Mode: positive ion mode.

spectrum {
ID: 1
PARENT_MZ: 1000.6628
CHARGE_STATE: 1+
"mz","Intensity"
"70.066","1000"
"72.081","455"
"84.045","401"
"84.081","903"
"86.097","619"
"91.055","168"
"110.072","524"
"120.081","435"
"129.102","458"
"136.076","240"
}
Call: By mass alone: 110.072 C5H8N3+, 86.097 C5H12N+, 84.081 C5H10N+, 72.081 C4H10N+, 70.066 C4H8N+. Commonly read as 110.072 (histidine immonium), 86.097 (leucine or isoleucine immonium), 84.081 (lysine or pipecolate immonium), though other structures fit. tR 6.2 min.

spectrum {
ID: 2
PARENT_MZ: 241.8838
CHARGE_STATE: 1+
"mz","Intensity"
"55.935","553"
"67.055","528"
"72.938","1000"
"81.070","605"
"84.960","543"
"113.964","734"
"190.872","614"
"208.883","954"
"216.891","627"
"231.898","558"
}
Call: Reads as inorganic or metal-containing ion. Estimated probability 0.80. tR 6.8 min.

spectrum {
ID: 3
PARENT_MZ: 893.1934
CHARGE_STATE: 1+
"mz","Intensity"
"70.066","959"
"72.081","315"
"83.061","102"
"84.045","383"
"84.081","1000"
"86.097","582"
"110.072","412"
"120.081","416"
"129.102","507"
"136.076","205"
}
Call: By mass alone: 120.081 C8H10N+, 110.072 C5H8N3+, 86.097 C5H12N+, 84.081 C5H10N+, 70.066 C4H8N+. Commonly read as 120.081 (phenylalanine immonium), 110.072 (histidine immonium), 86.097 (leucine or isoleucine immonium), though other structures fit. tR 6.2 min.

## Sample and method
Sample origin: Mus musculus
MS platform: Q Exactive
Preparation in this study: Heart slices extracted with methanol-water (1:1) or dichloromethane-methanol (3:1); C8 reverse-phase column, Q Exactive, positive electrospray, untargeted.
Extract: methanol-water (1:1)
Material: heart slices
Method: C8 column, positive mode, Q Exactive
Latitude and longitude as deposited: 35.19 N, 97.44 W
Dataset: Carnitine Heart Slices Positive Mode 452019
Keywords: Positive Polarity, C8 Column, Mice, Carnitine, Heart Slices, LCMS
